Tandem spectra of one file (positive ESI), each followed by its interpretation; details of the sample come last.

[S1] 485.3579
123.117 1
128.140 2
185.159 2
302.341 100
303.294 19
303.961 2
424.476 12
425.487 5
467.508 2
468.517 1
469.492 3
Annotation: Composition C26H49N2O6+; not identified further. This scan alone may not settle the call. Retention time: 5.5 min.

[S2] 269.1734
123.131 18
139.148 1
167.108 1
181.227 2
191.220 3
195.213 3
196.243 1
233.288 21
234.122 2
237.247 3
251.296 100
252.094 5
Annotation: Composition C15H25O4+; not identified further. This scan alone may not settle the call. Much of the strong signal is not assigned to this ion. Retention time: 5.7 min.

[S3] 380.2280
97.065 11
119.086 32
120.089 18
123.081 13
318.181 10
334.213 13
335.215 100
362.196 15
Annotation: Small ions: 123.081 C8H11O+, 119.086 C9H11+. Retention time: 5.6 min.

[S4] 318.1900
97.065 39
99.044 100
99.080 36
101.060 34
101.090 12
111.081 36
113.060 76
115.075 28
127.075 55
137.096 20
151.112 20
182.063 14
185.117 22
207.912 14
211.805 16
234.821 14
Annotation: Ranked ion formulas (unconfirmed): C15H28NO6+ (score 0.70, explains 79%). Top candidate: [M+H]+ of C15H27NO6. If C15H28NO6+: fragments: 185.117 C10H17O3+, 151.112 C10H15O+, 137.096 C9H13O+, 127.075 C7H11O2+, 115.075 C6H11O2+, 113.060 C6H9O2+, 111.081 C7H11O+, 101.060 C5H9O2+, 99.080 C6H11O+, 99.044 C5H7O2+, 97.065 C6H9O+. Retention time: 5.7 min.

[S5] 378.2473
91.986 34
94.104 38
97.064 70 C6H9O+
99.044 80 C5H7O2+
99.081 92 C6H11O+
113.060 96 C6H9O2+
115.076 53 C6H11O2+
123.080 100 C8H11O+
123.117 48 C9H15+
127.075 42 C7H11O2+
233.884 42
263.200 46 C17H27O2+ (CH9NO5 lost)
318.968 42
340.132 43
Annotation: Tentative composition C18H36NO7+. The call may need more than this one scan. Retention time: 5.4 min.

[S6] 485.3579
102.091 100 C5H12NO+
103.095 5
123.117 15 C9H15+
124.120 1
128.107 9 C7H14NO+
184.169 12 C11H22NO+ from *C1CC(C)(C)N(CCO)C(C)(C)C1
185.173 2
302.196 31 C15H28NO5+ from *OC(=O)CCC(=O)OC1CC(C)(C)N(CCO)C(C)(C)C1
303.199 5
424.306 4 C24H42NO5+ (C2H7NO lost)
485.358 79 C26H49N2O6+ (precursor)
Annotation: Likely CC1(C)CC(OC(=O)CCC(=O)OC2CC(C)(C)N(CCO)C(C)(C)C2)CC(C)(C)N1CCO (C26H48N2O6, [M+H]+). Class: Piperidines. Retention time: 5.5 min.
Structure candidates for C26H48N2O6 [M+H]+, most likely first: CC1(C)CC(OC(=O)CCC(=O)OC2CC(C)(C)N(CCO)C(C)(C)C2)CC(C)(C)N1CCO (72%) | CCON1C(C)(C)CC(OC(=O)CCC(=O)OC2CC(C)(C)N(OCC)C(C)(C)C2)CC1(C)C (4%) | not listed (24%)

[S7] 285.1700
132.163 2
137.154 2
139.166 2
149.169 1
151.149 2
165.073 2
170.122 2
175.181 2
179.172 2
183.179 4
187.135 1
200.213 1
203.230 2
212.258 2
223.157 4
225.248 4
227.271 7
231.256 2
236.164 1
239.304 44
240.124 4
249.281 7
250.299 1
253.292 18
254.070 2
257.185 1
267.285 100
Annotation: Tentative composition C15H25O5+. This scan alone may not settle the call. Much of the strong signal is not assigned to this ion. Retention time: 5.5 min.

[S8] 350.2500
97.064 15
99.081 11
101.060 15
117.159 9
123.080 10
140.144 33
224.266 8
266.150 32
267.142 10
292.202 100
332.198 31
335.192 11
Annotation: Small ions: 140.144 C9H18N+, 99.081 C6H11O+. Retention time: 5.8 min.

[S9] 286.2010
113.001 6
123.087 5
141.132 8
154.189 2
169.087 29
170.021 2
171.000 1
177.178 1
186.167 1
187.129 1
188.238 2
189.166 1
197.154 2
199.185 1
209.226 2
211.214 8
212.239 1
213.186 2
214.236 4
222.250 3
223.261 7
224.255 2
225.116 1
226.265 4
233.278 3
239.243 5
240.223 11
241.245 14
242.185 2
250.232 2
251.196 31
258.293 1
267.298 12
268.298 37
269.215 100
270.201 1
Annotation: Tentative composition C15H28NO4+. This scan alone may not settle the call. Much of the strong signal is not assigned to this ion. Retention time: 5.5 min.

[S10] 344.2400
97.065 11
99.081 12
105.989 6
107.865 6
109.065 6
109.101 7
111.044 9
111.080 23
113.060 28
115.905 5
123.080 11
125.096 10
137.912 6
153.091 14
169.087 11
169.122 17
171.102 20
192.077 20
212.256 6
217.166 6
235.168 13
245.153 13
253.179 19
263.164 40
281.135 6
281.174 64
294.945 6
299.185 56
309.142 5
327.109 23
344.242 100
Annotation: Neutral losses: C3H9NO2 to 253.179. Small ions: 109.101 C8H13+. Retention time: 5.5 min.

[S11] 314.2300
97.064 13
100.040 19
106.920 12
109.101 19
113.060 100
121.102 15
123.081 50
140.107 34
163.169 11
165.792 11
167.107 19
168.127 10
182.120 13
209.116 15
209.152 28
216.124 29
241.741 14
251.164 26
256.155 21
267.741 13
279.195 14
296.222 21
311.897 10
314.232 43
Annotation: Ranked ion formulas (unconfirmed): C17H32NO4+ (score 0.81, explains 71%). Top candidate: [M+H]+ of C17H31NO4. If C17H32NO4+: main product ions: 296.222 C17H30NO3+, 279.195 C17H27O3+, 256.155 C13H22NO4+, 251.164 C15H23O3+, 216.124 C10H18NO4+, 167.107 C10H15O2+, 140.107 C8H14NO+, 123.081 C8H11O+, 121.102 C9H13+, 113.060 C6H9O2+, 109.101 C8H13+, 100.040 C4H6NO2+, 97.064 C6H9O+. Neutral losses: H2O + NH3 to 279.195. Retention time: 5.7 min.

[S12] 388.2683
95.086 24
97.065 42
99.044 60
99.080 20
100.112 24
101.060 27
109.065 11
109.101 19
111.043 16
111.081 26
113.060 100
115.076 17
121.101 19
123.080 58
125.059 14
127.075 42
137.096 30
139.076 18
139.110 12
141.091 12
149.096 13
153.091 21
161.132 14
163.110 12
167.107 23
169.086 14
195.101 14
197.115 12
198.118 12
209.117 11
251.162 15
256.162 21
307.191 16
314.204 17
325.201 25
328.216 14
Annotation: Ranked ion formulas (unconfirmed): C20H38NO6+ (score 0.62, explains 88%). If C20H38NO6+: assigned ions: 325.201 C18H29O5+, 307.191 C18H27O4+, 209.117 C12H17O3+, 195.101 C11H15O3+, 169.086 C9H13O3+, 167.107 C10H15O2+, 161.132 C12H17+, 153.091 C9H13O2+, 149.096 C10H13O+, 141.091 C8H13O2+, 137.096 C9H13O+, 127.075 C7H11O2+, 125.059 C7H9O2+, 123.080 C8H11O+, 121.101 C9H13+, 115.076 C6H11O2+, 113.060 C6H9O2+, 111.081 C7H11O+, 111.043 C6H7O2+, 109.101 C8H13+, 109.065 C7H9O+, 101.060 C5H9O2+, 100.112 C6H14N+, 99.080 C6H11O+, 99.044 C5H7O2+, 97.065 C6H9O+, 95.086 C7H11+. Retention time: 5.6 min.

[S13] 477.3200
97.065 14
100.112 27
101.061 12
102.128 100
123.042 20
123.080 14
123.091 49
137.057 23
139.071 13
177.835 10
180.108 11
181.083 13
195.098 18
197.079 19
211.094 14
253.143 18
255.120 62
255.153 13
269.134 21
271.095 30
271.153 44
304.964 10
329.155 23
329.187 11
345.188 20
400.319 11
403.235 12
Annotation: Tentative composition C28H45O6+. This scan alone may not settle the call. Much of the strong signal is not assigned to this ion. Retention time: 5.3 min.

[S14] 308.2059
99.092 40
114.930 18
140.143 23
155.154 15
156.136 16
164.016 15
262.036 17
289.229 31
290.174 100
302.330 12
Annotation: Small ions: 155.154 C9H19N2+, 140.143 C9H18N+, 99.092 C5H11N2+. Retention time: 5.4 min.

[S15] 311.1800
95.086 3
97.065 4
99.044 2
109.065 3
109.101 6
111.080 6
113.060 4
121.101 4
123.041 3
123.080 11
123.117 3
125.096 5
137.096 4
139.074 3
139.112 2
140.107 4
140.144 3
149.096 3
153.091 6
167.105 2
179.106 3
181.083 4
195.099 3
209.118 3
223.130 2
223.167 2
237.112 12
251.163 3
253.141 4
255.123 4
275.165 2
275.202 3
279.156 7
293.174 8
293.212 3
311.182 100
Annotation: Small ions: 140.144 C9H18N+, 123.117 C9H15+, 121.101 C9H13+, 109.101 C8H13+, 95.086 C7H11+. Retention time: 5.8 min.

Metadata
Source: Homo sapiens
Acquired on: LTQ Orbitrap Velos
Preparation in this study: MPLEx chloroform/methanol extraction of cell monolayers; lipid (organic) phase analysed by LC-MS/MS on an LTQ Orbitrap Velos, positive mode, HSS T3 column.
Study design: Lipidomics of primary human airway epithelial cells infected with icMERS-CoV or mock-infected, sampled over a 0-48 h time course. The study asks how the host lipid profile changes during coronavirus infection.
Time: 0 h
Method: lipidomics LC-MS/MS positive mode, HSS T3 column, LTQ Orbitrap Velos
Treatment: mock infection
Material: primary human airway epithelial cells
Title: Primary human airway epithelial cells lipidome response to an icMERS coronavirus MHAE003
